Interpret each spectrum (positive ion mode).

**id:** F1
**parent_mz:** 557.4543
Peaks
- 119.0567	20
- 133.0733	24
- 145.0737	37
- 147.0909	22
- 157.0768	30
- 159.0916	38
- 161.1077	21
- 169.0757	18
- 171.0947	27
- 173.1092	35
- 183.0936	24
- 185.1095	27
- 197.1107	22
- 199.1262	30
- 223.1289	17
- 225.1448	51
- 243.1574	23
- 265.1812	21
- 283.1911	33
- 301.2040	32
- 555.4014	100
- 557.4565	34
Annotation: Low-mass fragments fit 161.1077 C10H13N2+. It comes off at 9.8 min.

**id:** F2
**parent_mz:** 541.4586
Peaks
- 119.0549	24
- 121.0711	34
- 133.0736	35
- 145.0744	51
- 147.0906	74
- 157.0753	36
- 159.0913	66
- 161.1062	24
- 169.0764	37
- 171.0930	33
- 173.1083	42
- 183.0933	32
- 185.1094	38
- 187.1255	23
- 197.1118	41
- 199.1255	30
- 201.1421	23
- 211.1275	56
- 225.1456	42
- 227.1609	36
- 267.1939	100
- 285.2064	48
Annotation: Low-mass fragments fit 169.0764 C11H9N2+. It comes off at 9.9 min.

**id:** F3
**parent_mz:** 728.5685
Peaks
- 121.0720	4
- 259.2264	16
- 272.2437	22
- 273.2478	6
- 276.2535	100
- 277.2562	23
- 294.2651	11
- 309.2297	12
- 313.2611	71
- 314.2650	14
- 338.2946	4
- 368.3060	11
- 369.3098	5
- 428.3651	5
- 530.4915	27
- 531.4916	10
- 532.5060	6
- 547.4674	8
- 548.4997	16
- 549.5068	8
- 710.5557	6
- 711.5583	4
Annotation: Assigned ions: 710.5557 C41H76NO8+, 531.4916 C39H63+, 530.4915 C35H64NO2+, 276.2535 C15H34NO3+, 259.2264 C15H31O3+. Likely the lipid HexCer 35:2;O3 (C41H77NO9, [M+H]+). (p = 0.79). It comes off at 9.3 min.

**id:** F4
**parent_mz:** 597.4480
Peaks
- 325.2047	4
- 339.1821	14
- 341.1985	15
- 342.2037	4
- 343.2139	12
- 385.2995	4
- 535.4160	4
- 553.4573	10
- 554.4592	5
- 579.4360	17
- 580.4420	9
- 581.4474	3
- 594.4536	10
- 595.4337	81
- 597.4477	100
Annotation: Precursor loses H2O to 579.4360, CO2 to 553.4573. It comes off at 10.0 min.

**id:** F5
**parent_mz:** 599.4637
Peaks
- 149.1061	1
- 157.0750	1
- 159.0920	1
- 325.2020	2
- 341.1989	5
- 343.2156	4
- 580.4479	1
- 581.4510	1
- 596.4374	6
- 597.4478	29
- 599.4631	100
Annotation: Candidate ion formulas, none certain: C33H63N2O7+ (57% of fragment height). If right, neutral C33H62N2O7, [M+H]+. Under C33H63N2O7+: peaks explained: 581.4510 C33H61N2O6+, 325.2020 C18H29O5+. It comes off at 9.7 min.

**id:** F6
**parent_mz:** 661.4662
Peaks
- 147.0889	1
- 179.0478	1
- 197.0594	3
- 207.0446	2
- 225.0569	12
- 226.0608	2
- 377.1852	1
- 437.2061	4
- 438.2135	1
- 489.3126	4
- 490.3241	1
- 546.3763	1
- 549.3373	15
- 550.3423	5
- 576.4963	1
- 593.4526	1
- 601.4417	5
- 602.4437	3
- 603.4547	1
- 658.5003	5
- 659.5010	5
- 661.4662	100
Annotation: Tentative composition C37H66NaO8+. It comes off at 10.2 min.

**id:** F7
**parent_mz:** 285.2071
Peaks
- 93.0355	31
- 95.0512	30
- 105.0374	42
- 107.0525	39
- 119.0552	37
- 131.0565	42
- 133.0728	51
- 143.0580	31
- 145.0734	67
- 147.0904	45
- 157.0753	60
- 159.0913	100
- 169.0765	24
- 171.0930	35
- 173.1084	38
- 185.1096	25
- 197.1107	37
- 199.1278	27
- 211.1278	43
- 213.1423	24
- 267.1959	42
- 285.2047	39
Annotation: Precursor loses H2O to 267.1959. Low-mass fragments fit 169.0765 C11H9N2+. It comes off at 9.9 min.

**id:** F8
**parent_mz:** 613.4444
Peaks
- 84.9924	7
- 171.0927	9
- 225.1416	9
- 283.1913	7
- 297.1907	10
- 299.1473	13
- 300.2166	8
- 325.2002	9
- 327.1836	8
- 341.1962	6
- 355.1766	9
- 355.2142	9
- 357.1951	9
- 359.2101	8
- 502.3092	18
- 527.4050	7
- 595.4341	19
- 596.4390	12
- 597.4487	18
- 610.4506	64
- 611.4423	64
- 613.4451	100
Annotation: Precursor loses H2O to 595.4341. Tentative composition C36H62NaO6+. A better scan would help confirm this. It comes off at 9.6 min.

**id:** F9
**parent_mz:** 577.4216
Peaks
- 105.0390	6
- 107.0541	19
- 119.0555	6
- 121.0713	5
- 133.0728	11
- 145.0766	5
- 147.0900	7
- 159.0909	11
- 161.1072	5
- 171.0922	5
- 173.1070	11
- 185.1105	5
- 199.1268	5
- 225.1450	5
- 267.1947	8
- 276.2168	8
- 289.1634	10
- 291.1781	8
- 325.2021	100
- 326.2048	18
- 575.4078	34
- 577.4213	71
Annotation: Unassigned. It comes off at 9.2 min.

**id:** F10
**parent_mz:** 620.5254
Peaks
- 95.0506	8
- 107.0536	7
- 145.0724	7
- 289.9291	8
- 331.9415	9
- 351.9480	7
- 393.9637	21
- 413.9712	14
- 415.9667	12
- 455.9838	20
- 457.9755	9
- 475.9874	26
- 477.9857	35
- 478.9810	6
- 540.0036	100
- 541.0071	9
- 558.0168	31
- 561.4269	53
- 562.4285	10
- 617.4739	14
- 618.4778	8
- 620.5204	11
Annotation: Reads as inorganic or metal-containing ion. (p = 0.80). It comes off at 10.3 min.

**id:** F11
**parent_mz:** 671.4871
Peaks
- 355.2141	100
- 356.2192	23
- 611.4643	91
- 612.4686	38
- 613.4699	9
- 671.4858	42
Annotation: Precursor loses C2H4O2 to 611.4643. Tentative composition C39H68NaO7+. It comes off at 10.0 min.

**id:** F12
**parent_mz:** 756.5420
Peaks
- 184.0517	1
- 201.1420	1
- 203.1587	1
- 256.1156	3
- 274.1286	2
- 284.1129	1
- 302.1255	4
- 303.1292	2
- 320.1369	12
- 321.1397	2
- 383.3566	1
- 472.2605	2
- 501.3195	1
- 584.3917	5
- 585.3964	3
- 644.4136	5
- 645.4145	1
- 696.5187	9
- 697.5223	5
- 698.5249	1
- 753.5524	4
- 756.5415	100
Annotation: Precursor loses C2H4O2 to 696.5187. It comes off at 10.3 min.

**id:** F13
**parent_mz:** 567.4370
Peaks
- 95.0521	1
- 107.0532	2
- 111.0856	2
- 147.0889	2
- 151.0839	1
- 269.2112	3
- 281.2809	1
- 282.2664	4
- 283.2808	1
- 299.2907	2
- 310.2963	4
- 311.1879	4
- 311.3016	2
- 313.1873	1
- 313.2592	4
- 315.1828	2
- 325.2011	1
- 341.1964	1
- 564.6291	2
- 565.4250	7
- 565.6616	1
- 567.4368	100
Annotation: No confident match or formula. It comes off at 10.0 min.

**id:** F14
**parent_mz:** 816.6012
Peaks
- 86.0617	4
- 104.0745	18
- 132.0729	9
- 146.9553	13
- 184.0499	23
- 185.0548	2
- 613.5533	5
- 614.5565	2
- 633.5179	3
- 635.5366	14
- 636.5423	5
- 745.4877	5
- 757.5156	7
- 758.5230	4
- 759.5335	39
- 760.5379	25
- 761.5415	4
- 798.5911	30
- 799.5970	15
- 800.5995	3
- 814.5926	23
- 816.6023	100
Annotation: Precursor loses H2O to 798.5911, C4H8 to 760.5379. It comes off at 9.2 min.

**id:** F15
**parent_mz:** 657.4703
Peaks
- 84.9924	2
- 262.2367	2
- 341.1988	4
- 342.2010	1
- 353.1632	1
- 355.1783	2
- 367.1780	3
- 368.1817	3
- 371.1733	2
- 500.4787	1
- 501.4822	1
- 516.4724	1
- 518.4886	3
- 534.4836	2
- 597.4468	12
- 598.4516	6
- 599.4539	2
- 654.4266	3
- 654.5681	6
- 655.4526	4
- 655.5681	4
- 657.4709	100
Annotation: Precursor loses C2H4O2 to 597.4468. Peaks explained: 597.4468 C36H62NaO5+, 84.9924 C3HO3+. Tentative composition C38H66NaO7+. It comes off at 9.1 min.

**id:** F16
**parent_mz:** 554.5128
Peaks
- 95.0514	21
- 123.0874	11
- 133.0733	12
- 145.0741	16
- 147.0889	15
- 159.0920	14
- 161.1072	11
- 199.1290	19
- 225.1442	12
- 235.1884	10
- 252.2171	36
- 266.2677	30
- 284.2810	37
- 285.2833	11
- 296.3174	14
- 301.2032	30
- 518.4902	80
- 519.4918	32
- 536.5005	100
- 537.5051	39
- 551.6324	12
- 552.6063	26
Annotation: Precursor loses H2O to 536.5005, 2 H2O to 518.4902. Low-mass fragments fit 161.1072 C10H13N2+. It comes off at 10.2 min.

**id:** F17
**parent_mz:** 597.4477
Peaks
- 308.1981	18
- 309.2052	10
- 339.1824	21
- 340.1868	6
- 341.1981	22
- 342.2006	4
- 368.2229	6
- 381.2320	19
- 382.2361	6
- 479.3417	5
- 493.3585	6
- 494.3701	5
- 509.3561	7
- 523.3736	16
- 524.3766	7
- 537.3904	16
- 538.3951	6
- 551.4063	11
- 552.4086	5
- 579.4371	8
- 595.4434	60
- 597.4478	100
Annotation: Precursor loses H2O to 579.4371, C2H6O to 551.4063. It comes off at 9.3 min.

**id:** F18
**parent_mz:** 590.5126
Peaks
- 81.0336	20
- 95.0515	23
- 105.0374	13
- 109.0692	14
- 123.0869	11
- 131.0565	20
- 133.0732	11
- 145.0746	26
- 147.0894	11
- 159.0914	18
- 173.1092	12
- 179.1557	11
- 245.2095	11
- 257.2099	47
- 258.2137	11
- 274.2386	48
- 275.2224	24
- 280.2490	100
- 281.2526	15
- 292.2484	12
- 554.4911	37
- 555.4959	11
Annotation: Precursor loses 2 H2O to 554.4911. Low-mass fragments fit 81.0336 C5H5O+. It comes off at 10.0 min.

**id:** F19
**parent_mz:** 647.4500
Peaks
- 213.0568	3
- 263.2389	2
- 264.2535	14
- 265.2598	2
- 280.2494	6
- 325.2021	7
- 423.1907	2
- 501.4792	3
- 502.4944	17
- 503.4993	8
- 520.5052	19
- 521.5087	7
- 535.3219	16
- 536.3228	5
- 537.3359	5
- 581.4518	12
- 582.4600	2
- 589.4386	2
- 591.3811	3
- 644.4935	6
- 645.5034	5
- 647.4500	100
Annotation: Tentative composition C36H64NaO8+. A better scan would help confirm this. It comes off at 10.0 min.

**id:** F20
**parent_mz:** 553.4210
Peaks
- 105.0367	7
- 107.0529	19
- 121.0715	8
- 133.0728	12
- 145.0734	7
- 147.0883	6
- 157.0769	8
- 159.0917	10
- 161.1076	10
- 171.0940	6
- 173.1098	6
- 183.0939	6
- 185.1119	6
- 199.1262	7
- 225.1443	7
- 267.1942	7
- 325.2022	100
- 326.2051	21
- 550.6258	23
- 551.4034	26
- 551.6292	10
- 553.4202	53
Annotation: Low-mass fragments fit 161.1076 C10H13N2+. Candidate ion formulas, none certain: C31H57N2O6+ (43% of fragment height). It comes off at 9.6 min.

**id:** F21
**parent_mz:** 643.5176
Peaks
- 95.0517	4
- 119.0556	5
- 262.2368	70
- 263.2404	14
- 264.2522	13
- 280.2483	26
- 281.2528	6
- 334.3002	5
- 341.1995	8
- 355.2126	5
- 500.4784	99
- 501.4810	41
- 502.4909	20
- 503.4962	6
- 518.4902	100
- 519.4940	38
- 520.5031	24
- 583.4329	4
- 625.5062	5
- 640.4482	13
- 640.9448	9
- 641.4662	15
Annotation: Tentative composition C36H72N2O5P+. Another ion of the same compound would help confirm this. It comes off at 9.5 min.

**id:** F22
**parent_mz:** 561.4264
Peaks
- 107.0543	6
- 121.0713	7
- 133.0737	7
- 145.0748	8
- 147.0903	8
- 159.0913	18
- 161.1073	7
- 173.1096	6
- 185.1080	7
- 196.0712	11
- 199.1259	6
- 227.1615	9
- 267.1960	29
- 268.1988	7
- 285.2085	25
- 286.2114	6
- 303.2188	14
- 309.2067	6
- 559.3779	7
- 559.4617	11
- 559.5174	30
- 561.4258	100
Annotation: Low-mass fragments fit 161.1073 C10H13N2+. It comes off at 10.3 min.

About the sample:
Organism: Sarcophyton trocheliophorum
MS platform: maXis
Extract: dichloromethane-methanol (1:1)
Material: soft coral tissue, dried
Latitude and longitude as deposited: 7.08 N, 134.26 E
Method: C18 reverse phase, ESI positive, maXis
Data set: Sarcophyton coral samples from Palau
